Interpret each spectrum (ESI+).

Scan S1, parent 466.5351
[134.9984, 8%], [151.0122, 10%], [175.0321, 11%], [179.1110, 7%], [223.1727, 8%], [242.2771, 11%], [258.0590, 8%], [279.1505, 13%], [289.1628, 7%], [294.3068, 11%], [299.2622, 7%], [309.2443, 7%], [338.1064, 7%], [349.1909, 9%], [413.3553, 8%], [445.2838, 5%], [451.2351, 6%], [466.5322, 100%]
Tentative composition C32H68N+. This scan alone may not settle the call. Elutes at 102 s.

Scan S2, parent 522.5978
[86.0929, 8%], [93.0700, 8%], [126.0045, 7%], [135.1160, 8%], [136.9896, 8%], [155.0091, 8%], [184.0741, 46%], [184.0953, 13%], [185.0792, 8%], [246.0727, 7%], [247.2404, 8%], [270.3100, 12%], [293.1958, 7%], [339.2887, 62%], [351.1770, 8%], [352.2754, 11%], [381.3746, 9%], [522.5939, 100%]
Small ions: 93.0700 C7H9+. No confident formula. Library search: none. Elutes at 104 s.

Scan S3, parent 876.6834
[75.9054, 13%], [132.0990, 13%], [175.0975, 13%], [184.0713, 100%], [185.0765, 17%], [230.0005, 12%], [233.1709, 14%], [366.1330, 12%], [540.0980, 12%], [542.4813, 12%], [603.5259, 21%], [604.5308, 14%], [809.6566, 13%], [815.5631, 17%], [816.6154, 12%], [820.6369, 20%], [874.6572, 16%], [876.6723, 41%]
Tentative composition C52H95NO7P+. Elutes at 114 s.

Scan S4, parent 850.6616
[104.1093, 4%], [146.9831, 6%] [C4H4O4P+], [184.0723, 100%] [C5H15NO4P+], [185.0748, 6%], [262.0531, 4%], [552.7847, 4%], [577.5013, 5%], [725.5597, 10%], [782.5806, 5%], [790.5861, 5%], [791.5872, 10%], [792.5795, 6%], [794.4955, 5%], [795.6260, 6%] [C47H88O7P+ loss of C3H5N], [807.9988, 5%], [848.5414, 5%], [848.6528, 6%], [850.6683, 7%] [precursor]
Likely the lipid PC O-42:5 (C50H92NO7P, [M+H]+). Estimated probability 0.74. Elutes at 125 s.

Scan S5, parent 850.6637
[118.0930, 6%], [184.0730, 100%] [C5H15NO4P+], [185.0783, 6%], [186.2117, 6%], [205.1090, 6%], [524.2010, 6%], [577.5175, 6%] [C37H69O4+], [643.6182, 6%], [645.6243, 6%], [783.5599, 10%], [789.5641, 8%], [789.7363, 6%], [790.5663, 18%], [792.7447, 6%], [793.5005, 6%], [794.5986, 10%], [848.6470, 8%], [850.6584, 16%] [precursor]
Tentative composition C50H93NO7P+. Estimated probability 0.57. Elutes at 129 s.

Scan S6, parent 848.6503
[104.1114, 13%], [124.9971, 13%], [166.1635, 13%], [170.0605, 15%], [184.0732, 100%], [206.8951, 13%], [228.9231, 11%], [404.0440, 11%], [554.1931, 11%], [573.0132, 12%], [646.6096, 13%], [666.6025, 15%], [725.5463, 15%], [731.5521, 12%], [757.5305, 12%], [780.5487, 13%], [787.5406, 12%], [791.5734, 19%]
Tentative composition C48H92NNaO7P+. Another ion of the same compound would help confirm this. Elutes at 143 s.

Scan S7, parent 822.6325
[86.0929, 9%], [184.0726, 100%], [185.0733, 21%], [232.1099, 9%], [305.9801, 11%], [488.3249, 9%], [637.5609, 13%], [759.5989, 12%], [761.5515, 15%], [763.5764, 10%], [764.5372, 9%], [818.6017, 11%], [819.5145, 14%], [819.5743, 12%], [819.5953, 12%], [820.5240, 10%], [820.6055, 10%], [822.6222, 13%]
Tentative composition C48H89NO7P+. This scan alone may not settle the call. Elutes at 158 s.

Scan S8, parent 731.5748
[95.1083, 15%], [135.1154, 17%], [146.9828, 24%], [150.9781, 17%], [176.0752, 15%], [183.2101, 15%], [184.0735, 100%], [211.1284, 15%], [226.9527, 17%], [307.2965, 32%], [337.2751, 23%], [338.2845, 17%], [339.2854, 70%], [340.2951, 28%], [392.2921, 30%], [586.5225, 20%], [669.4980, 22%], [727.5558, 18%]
No confident formula. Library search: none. Elutes at 167 s.

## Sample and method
Instrument: maXis
Sample metadata: method: C18 reversed-phase, positive ESI, maXis qTOF; run type: blank
Dataset: Cross Sectional CF Sputum Samples
Keywords: cystic fibrosis, sputum
